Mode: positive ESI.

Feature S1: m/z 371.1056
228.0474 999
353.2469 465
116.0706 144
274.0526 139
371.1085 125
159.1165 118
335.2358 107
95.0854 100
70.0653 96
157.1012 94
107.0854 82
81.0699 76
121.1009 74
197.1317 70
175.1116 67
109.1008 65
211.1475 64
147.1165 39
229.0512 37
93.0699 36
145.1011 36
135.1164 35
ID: Best ion formula, uncertain: C19H19N2O4S+. Confidence 0.75. Observed at 271 s.
Annotated peaks: 371.1085 = precursor; 274.0526 = C14H12NO3S+ loss of C5H7NO; 228.0474 = C13H10NOS+ loss of C6H9NO3; 211.1475 = C16H19+ loss of C3N2O4S; 197.1317 = C15H17+ loss of C4H2N2O4S; 175.1116 = C12H15O+ loss of C7H4N2O3S; 159.1165 = C12H15+; 157.1012 = C12H13+; 121.1009 = C9H13+; 116.0706 = C5H10NO2+; 109.1008 = C8H13+; 107.0854 = C8H11+; 95.0854 = C7H11+; 81.0699 = C6H9+; 70.0653 = C4H8N+

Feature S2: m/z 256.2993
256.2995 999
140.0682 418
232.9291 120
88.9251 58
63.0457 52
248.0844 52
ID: Best ion formula, uncertain: C17H38N+. Observed at 356 s.

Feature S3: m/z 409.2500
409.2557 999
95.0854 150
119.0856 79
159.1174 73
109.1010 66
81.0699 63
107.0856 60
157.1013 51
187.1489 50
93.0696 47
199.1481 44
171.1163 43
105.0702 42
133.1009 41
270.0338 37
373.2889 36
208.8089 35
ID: Candidate ion formulas, none certain: C30H33O+, score 0.11. Low-mass fragments fit 171.1163 C13H15+, 159.1174 C12H15+, 157.1013 C12H13+, 133.1009 C10H13+, 119.0856 C9H11+, 109.1010 C8H13+, 107.0856 C8H11+, 105.0702 C8H9+, 95.0854 C7H11+, 93.0696 C7H9+, 81.0699 C6H9+. Observed at 316 s.

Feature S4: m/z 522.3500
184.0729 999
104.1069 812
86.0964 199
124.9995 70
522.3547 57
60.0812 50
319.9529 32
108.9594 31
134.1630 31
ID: Candidate ion formulas, none certain: C26H49N3NaO6+, score 0.23. Low-mass fragments fit 104.1069 C5H14NO+, 86.0964 C5H12N+. Commonly read as 104.1069 (choline), though other structures fit. Observed at 384 s.

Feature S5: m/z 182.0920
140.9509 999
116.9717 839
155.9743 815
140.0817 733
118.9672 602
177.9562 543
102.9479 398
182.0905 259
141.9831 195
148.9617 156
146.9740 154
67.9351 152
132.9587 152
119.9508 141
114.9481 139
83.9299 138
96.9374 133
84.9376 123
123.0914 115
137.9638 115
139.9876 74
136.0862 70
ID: Best ion formula, uncertain: C8H12N3O2+. The call may need more than this one scan. Some main peaks are unassigned, so the spectrum may be mixed. Observed at 706 s.

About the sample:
Organism or sample type: Mus musculus
Acquired on: Q Exactive
Latitude and longitude as deposited: 42.06 N, 87.67 W
Time: post stress
Extract: methanol-water (1:1)
Method: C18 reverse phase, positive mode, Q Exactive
Treatment: BBS (control)
Material: stool
Strain: C57BL/6N
Sleep: sleep deprivation
Study: ONR Primary - Stool
MassIVE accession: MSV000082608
